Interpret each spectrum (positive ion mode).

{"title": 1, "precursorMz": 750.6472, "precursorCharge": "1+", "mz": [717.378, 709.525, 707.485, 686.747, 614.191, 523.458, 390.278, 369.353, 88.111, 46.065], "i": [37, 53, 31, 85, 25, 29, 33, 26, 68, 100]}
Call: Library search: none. Formula: undetermined. Fragments with one fitting formula: 88.111 C5H14N+, 46.065 C2H8N+.

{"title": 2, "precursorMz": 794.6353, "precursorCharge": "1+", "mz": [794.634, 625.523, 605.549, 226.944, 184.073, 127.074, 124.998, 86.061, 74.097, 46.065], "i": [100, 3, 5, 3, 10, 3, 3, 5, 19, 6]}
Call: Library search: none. Formula: undetermined. Fragments with one fitting formula: 86.061 C4H8NO+, 74.097 C4H12N+, 46.065 C2H8N+.

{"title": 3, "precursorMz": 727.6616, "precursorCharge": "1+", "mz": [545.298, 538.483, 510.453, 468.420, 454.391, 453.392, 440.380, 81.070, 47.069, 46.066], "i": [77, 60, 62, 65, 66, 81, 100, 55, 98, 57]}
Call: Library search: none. Formula: undetermined. Fragments with one fitting formula: 81.070 C6H9+, 46.066 C2H8N+.

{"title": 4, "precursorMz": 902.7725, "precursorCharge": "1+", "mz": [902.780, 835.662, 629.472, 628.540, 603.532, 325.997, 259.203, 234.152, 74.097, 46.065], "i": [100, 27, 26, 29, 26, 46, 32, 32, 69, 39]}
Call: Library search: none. Formula: undetermined. Fragments with one fitting formula: 74.097 C4H12N+, 46.065 C2H8N+.

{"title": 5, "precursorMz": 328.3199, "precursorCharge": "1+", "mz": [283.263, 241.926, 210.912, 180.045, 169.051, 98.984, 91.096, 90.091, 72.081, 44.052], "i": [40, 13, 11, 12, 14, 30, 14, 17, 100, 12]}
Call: Ion formula probably C20H42NO2+. The call may need more than this one scan. Estimated probability 0.56.
Chance of each structure for C20H41NO2 [M+H]+: 1-(dimethylamino)ethyl hexadecanoate, CCCCCCCCCCCCCCCC(=O)OC(C)N(C)C, p=0.10; 2-(dimethylamino)ethyl hexadecanoate, CCCCCCCCCCCCCCCC(=O)OCCN(C)C, p=0.08; not listed, p=0.82

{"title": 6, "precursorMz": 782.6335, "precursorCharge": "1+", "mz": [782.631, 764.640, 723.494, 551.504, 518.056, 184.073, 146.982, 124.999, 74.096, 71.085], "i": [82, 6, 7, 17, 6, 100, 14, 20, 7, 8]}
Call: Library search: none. Formula: undetermined. Fragments with one fitting formula: 74.096 C4H12N+, 71.085 C5H11+.

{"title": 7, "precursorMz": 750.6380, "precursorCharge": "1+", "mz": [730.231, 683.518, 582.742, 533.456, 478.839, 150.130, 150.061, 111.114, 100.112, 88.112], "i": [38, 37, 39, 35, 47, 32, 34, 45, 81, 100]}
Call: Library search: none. Formula: undetermined. Fragments with one fitting formula: 100.112 C6H14N+, 88.112 C5H14N+.

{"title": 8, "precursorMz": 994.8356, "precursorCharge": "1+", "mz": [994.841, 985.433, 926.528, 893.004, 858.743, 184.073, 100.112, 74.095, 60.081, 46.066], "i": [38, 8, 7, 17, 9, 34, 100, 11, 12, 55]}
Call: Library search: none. Formula: undetermined. Fragments with one fitting formula: 100.112 C6H14N+, 60.081 C3H10N+, 46.066 C2H8N+.

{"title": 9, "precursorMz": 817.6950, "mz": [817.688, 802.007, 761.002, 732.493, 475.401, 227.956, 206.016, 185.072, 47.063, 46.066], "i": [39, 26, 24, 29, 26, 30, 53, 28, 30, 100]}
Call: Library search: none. Formula: undetermined. Fragments with one fitting formula: 46.066 C2H8N+.

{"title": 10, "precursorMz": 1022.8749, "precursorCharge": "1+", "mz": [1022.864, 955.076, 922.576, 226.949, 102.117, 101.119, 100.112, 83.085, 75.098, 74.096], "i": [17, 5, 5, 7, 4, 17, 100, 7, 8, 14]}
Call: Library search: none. Formula: undetermined. Fragments with one fitting formula: 100.112 C6H14N+, 83.085 C6H11+, 74.096 C4H12N+.

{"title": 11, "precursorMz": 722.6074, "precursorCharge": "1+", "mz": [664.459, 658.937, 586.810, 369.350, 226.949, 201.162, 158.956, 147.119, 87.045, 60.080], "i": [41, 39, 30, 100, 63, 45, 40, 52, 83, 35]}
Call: Ion formula probably C47H80NO4+.

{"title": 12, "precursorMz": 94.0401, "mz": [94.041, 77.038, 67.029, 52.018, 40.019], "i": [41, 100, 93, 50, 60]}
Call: C4H4N3+; most likely C4H3N3 as [M+H]+. No structure assigned. Estimated probability 0.94.

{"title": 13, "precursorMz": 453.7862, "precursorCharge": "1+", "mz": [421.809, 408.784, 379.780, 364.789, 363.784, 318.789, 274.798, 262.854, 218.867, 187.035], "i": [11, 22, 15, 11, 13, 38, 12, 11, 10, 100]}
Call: Likely inorganic or metal-containing ion. Estimated probability 0.80.

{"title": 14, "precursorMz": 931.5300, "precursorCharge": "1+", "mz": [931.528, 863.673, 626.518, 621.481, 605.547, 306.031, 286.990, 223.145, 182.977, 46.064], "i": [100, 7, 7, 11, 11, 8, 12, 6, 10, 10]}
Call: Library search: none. Formula: undetermined. Fragments with one fitting formula: 46.064 C2H8N+.

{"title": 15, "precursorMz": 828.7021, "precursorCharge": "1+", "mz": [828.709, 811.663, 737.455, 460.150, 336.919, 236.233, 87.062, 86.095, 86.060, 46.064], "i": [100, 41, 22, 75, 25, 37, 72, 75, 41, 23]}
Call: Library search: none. Formula: undetermined. Fragments with one fitting formula: 86.095 C5H12N+, 86.060 C4H8NO+, 46.064 C2H8N+.

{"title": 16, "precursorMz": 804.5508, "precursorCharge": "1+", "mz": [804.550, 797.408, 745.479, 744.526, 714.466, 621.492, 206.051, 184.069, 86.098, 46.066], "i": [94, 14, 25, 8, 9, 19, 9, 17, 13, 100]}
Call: A weak lead: PC O-36:5;O, C44H80NO8P, [M+Na]+. Estimated probability 0.57.

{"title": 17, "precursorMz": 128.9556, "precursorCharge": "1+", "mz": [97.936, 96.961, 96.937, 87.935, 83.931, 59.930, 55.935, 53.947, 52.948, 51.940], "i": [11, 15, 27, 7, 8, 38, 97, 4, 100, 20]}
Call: Likely inorganic or metal-containing ion. Estimated probability 0.80.

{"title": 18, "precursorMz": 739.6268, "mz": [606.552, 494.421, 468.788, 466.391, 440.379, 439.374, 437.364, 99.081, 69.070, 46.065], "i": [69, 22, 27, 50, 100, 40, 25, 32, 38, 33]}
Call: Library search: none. Formula: undetermined. Fragments with one fitting formula: 69.070 C5H9+, 46.065 C2H8N+.

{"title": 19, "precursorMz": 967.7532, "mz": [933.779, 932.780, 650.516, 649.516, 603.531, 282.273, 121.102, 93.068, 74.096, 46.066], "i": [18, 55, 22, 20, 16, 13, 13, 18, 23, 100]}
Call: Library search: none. Formula: undetermined. Fragments with one fitting formula: 121.102 C9H13+, 74.096 C4H12N+, 46.066 C2H8N+.

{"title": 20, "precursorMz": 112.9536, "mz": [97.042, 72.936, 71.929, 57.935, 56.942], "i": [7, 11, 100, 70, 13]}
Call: Likely inorganic or metal-containing ion. Estimated probability 0.80.

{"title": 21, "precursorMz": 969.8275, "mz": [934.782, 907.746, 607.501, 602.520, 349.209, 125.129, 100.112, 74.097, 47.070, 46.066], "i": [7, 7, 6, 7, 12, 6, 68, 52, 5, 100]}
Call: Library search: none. Formula: undetermined. Fragments with one fitting formula: 100.112 C6H14N+, 74.097 C4H12N+, 46.066 C2H8N+.

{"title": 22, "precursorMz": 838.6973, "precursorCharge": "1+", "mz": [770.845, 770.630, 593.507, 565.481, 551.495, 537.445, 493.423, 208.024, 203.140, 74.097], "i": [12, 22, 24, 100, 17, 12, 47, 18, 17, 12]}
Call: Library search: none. Formula: undetermined. Precursor loses C5H8 to 770.630. Fragments with one fitting formula: 74.097 C4H12N+.

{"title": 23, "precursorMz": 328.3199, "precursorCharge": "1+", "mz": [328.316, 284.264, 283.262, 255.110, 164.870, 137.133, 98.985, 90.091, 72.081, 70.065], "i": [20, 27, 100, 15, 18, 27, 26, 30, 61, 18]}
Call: Ion formula probably C20H42NO2+. Estimated probability 0.87.

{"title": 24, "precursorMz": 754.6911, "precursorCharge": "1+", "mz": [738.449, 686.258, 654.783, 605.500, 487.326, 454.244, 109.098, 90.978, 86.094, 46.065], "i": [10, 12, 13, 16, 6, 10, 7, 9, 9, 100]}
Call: Ion formula probably C46H92NO6+. Estimated probability 0.75.

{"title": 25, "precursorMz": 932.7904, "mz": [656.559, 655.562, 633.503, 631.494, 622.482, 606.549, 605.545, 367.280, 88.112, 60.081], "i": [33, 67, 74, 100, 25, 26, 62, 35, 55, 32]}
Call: Ion formula probably C57H106NO8+. Estimated probability 0.57.

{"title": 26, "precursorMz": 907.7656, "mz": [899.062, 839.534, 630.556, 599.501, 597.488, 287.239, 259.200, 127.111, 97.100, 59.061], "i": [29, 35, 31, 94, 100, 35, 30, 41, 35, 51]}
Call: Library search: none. Formula: undetermined. Fragments with one fitting formula: 59.061 C2H7N2+.

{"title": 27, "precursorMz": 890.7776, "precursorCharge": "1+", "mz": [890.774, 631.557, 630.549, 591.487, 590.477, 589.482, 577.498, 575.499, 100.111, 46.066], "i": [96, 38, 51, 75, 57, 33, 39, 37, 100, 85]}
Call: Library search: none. Formula: undetermined. Fragments with one fitting formula: 46.066 C2H8N+.

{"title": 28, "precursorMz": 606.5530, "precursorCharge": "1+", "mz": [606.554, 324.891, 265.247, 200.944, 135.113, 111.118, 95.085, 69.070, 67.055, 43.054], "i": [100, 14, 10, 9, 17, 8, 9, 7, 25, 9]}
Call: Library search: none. Formula: undetermined. Fragments with one fitting formula: 95.085 C7H11+, 67.055 C5H7+, 43.054 C3H7+.

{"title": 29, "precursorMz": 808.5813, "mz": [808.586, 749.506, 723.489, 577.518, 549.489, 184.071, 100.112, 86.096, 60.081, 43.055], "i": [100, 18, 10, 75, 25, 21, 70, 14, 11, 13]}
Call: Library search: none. Formula: undetermined. Precursor loses C3H9N to 749.506. Fragments with one fitting formula: 100.112 C6H14N+, 86.096 C5H12N+, 43.055 C3H7+.

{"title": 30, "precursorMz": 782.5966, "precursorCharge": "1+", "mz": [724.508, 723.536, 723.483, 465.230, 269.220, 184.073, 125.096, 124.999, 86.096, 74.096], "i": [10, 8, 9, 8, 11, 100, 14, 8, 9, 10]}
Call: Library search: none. Formula: undetermined. Fragments with one fitting formula: 86.096 C5H12N+, 74.096 C4H12N+.

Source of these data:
Organism: Homo sapiens
Instrument: 6545 Q-TOF LC/MS
Study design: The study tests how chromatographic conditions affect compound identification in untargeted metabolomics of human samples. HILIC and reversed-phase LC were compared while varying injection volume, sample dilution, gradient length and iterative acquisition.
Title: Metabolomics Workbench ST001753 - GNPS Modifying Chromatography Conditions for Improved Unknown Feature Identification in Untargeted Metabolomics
